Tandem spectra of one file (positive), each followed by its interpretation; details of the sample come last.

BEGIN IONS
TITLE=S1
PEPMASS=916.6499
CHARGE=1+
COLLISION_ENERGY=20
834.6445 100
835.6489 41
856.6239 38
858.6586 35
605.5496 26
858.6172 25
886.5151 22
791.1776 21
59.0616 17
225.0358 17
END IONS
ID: Neutral losses: C2H4O2 to 856.6239. Low-mass fragments fit 59.0616 C2H7N2+. No confident formula. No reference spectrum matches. tR 702 s.

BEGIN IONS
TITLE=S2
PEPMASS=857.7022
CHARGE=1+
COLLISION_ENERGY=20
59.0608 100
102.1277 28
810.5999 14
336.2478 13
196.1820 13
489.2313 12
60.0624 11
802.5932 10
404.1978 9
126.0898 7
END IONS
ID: Low-mass fragments fit 102.1277 C6H16N+, 59.0608 C2H7N2+. No confident formula. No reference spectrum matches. tR 692 s.

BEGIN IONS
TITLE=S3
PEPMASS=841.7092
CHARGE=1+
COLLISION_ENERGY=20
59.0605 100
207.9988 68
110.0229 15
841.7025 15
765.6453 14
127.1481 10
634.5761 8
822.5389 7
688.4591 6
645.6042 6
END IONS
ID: Low-mass fragments fit 127.1481 C9H19+, 59.0605 C2H7N2+. No confident formula. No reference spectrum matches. tR 699 s.

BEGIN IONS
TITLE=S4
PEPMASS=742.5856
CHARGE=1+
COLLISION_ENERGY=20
59.0620 100
724.5696 99 C42H78NO8+
544.5106 68 C36H66NO2+
650.2261 52
510.8400 52
133.0996 49 C10H13+
262.2519 43 C18H32N+
155.0688 39 C8H11O3+
284.2345 31
725.5765 31
END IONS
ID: Ion formula probably C42H80NO9+. Estimated probability 0.76. tR 442 s.

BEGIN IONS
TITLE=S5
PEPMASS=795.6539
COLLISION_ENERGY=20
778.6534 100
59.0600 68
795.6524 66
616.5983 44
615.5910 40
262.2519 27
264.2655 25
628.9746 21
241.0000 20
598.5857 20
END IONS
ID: Ion formula probably C47H88NO8+. What was isolated is the M+1 isotope of that ion. tR 708 s.

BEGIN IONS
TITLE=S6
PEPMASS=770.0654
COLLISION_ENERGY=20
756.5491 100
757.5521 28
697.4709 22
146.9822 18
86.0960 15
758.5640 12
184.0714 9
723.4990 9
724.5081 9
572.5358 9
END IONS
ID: Low-mass fragments fit 86.0960 C5H12N+. No confident formula. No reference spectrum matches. The spectrum may be mixed. tR 562 s.

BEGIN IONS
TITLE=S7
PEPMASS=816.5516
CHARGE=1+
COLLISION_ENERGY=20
184.0726 100 C5H15NO4P+
816.5475 63 precursor
59.0612 17
395.3500 7 C25H47O3+
523.3279 4
616.5953 4
153.1399 3
551.1876 3
440.2973 3
END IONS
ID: Ion formula probably C47H79NO8P+. The spectrum may be mixed. tR 700 s.

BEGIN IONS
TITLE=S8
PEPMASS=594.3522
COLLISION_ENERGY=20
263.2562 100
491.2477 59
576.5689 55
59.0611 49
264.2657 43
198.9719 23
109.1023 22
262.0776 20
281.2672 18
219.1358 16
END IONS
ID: Low-mass fragments fit 109.1023 C8H13+, 59.0611 C2H7N2+. No confident formula. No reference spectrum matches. tR 692 s.

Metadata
Species named by the depositors: Mesocricetus auratus
Mass spectrometer: Agilent 6545 QTOF
Sample metadata: material: Brain; chromatography: Reversed phase; Agilent InfinityLab Poroshell 120 EC-C18 (100 x 3mm,2.7um)
Project: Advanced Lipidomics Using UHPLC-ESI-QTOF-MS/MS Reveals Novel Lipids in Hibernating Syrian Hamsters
